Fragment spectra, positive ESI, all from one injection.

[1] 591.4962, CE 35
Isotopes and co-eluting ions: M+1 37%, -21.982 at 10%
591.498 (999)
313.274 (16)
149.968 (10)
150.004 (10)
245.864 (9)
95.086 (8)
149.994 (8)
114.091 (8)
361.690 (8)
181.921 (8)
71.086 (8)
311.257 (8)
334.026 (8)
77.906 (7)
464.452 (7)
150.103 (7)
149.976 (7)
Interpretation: Composition C35H68NaO5+; not identified further. Another ion of the same compound would help confirm this. RT 11.7 min.

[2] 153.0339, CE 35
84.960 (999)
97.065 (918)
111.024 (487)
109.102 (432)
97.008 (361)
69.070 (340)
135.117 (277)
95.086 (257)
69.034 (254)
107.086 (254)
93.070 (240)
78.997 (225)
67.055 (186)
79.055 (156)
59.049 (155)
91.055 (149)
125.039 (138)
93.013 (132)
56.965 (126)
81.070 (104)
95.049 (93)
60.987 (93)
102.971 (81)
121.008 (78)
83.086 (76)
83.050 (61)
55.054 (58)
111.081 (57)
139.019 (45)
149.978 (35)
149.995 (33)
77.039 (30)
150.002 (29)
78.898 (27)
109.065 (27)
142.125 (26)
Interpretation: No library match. Formula: undetermined. Precursor loses C2H2O to 111.024. Fragments with one fitting formula: 91.055 C7H7+, 79.055 C6H7+, 59.049 C3H7O+. The spectrum may be mixed. RT 13.6 min.

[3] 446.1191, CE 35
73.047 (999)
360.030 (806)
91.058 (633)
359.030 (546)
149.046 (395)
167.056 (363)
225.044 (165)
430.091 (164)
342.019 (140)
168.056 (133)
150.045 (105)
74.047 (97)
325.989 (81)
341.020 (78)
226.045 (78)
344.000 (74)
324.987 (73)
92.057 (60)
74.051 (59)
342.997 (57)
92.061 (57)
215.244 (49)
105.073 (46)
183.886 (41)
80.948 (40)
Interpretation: Likely siloxane background ion. Estimated probability 0.95. RT 12.3 min.

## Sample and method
Sample origin: Vibrio cholerae
Instrument: Thermo Fusion Orbitrap
Strain: N16961 background
Method: rp pos
Material: bacterial cells
This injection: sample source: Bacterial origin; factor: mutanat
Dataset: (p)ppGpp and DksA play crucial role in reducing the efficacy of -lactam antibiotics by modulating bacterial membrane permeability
